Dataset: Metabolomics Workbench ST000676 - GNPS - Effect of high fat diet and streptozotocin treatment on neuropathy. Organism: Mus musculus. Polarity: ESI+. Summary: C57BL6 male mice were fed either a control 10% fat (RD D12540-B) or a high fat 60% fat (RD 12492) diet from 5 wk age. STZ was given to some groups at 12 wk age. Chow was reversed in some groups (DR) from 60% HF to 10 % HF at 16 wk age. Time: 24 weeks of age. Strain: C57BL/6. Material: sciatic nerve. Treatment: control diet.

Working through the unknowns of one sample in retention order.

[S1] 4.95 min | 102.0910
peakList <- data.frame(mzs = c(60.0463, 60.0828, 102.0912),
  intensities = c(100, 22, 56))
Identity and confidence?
Ion formula probably C5H12NO+.

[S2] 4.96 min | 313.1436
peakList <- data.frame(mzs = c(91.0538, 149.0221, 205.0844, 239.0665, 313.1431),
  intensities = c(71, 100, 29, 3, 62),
  annotation = c("C7H7+", "C8H5O3+", "C12H13O3+", NA, "C19H21O4+ precursor"))
Annotation?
[M+H]+ of C19H20O4; probably Benzyl butyl phthalate, CCCCOC(=O)c1ccccc1C(=O)OCc1ccccc1 or a near isomer. Likely class: Benzene and substituted derivatives. Confidence 0.72.
Ranked candidates for C19H20O4 [M+H]+: 72% Benzyl butyl phthalate, CCCCOC(=O)c1ccccc1C(=O)OCc1ccccc1; 28% something else

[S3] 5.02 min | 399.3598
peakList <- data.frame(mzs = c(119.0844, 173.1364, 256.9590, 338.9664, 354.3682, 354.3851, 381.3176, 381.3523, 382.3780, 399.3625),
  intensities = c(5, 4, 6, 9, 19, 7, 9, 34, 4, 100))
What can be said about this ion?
Ion formula probably C28H47O+. A better scan would help confirm this.

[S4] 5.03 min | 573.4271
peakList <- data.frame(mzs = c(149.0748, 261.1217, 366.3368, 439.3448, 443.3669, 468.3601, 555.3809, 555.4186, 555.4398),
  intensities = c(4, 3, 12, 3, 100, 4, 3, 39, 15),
  annotation = c(NA, NA, "C23H44NO2+", NA, NA, NA, NA, "C31H59N2O4S+ (loss of H2O)", NA))
What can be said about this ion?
Likely formula C31H60N2O5S ([M+H]+, ion C31H61N2O5S+). Likely class: Fatty Acyls. A better scan would help confirm this. Confidence 0.86.
Ranked candidates for C31H60N2O5S [M+H]+: 17% CCCCCCCCCCCCCCCCCCCC(=O)SCCNC(=O)CCNC(=O)C(O)C(C)(C)CO (in silico); 83% something else

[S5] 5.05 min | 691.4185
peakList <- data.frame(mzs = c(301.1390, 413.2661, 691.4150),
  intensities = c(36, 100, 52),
  annotation = c("C16H22NaO4+", NA, "C40H60NaO8+ precursor"))
Annotation?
Composition C40H60NaO8+; not identified further. A better scan would help confirm this. Confidence 0.93.

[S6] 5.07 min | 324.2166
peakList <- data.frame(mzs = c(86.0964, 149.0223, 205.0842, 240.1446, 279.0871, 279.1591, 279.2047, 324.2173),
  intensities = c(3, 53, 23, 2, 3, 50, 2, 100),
  annotation = c("C5H12N+", "C8H5O3+", NA, NA, NA, "C16H23O4+ (loss of C2H7N)", NA, "C18H30NO4+ precursor"))
Which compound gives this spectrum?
Composition C18H30NO4+; not identified further. A better scan would help confirm this. Confidence 0.93.

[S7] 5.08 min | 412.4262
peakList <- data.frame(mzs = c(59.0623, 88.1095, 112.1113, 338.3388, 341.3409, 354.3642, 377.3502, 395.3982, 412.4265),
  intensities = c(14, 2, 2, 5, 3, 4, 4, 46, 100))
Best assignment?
Mass differences fit NH3 to 395.3982. Fragments with one fitting formula: 112.1113 C7H14N+.

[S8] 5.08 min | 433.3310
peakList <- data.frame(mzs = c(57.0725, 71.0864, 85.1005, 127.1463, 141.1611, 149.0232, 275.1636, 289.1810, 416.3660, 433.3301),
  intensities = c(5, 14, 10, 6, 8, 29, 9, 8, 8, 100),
  annotation = c(NA, "C5H11+", "C6H13+", NA, NA, "C8H5O3+", "C17H23O3+", NA, NA, "C27H45O4+ precursor"))
Identity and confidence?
Likely formula C27H44O4 ([M+H]+, ion C27H45O4+). Likely class: Benzene and substituted derivatives. A better scan would help confirm this. Confidence 0.92.
Ranked candidates for C27H44O4 [M+H]+: 13% 2-O-decyl 1-O-nonyl benzene-1,2-dicarboxylate, CCCCCCCCCCOC(=O)c1ccccc1C(=O)OCCCCCCCCC; 87% something else

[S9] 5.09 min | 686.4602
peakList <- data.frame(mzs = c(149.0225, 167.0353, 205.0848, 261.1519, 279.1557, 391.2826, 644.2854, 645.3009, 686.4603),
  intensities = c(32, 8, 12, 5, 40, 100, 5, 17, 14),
  annotation = c("C8H5O3+", NA, "C12H13O3+", NA, NA, "C24H39O4+", NA, NA, "C40H64NO8+ precursor"))
Annotation?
Ion formula probably C40H64NO8+. This ion alone may not settle the call. Confidence 0.60.

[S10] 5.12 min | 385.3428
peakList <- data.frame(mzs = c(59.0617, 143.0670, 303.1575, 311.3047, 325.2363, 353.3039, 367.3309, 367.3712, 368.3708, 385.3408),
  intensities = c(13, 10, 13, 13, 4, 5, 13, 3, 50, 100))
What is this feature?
Ion formula probably C22H45N2O3+. This spectrum alone may not be enough to confirm it.

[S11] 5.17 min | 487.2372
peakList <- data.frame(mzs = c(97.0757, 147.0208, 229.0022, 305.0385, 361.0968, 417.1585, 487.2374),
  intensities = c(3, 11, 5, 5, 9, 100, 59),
  annotation = c(NA, "C5H8O3P+", "C5H11O6P2+", NA, "C15H23O6P2+", "C19H31O6P2+ (loss of C5H10)", "C24H41O6P2+ precursor"))
What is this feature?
Likely formula C24H40O6P2 ([M+H]+, ion C24H41O6P2+). Confidence 0.78.
Ranked candidates for C24H40O6P2 [M+H]+: 20% CC(C)(C)COP1OCC2(CO1)COP(Oc1ccc(C(C)(C)C)cc1C(C)(C)C)OC2 (in silico); 80% something else

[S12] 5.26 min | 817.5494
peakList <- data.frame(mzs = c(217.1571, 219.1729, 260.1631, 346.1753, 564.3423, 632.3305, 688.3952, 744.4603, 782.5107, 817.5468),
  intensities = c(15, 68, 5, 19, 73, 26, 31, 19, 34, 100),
  annotation = c("C15H21O+", "C15H23O+", "C16H22NO2+", "C18H24N3O4+", "C33H46N3O5+", "C36H46N3O7+", "C40H54N3O7+", "C44H62N3O7+ (loss of C4H11N)", "C48H68N3O6+ (loss of H2O + NH3)", "C48H73N4O7+ precursor"))
Annotation?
Likely formula C48H69N3O7 ([M+NH4]+, ion C48H73N4O7+). Likely class: Benzene and substituted derivatives. Confidence 0.74.
Ranked candidates for C48H69N3O7 [M+NH4]+: 12% CC(C)(C)c1cc(Cn2c(=O)n(Cc3cc(C(C)(C)C)c(O)c(C(C)(C)C)c3)c(=O)n(C(O)c3cc(C(C)(C)C)c(O)c(C(C)(C)C)c3)c2=O)cc(C(C)(C)C)c1O (in silico); 4% CC(C)(C)c1cc(Cn2c(=O)n(Cc3cc(C(C)(C)C)c(O)c(C(C)(C)C)c3)c(=O)n(Cc3cc(C(C)(C)C)c(O)c(C(C)(C)CO)c3)c2=O)cc(C(C)(C)C)c1O (in silico); 84% something else

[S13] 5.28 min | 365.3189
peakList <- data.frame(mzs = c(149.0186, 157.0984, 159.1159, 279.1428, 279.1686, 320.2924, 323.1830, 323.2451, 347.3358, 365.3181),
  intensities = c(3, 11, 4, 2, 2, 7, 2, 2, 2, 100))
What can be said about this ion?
Fragments with one fitting formula: 159.1159 C12H15+.

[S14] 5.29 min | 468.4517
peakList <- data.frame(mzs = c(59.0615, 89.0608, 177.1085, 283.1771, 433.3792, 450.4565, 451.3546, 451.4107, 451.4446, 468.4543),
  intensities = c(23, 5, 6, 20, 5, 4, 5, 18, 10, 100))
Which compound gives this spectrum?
Not annotated.

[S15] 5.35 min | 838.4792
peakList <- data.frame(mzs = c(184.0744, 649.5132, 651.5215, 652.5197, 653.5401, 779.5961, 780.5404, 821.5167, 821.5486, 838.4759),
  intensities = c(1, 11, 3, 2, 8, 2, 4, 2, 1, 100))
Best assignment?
Ion formula probably C48H69KN3O7+. This ion alone may not settle the call.
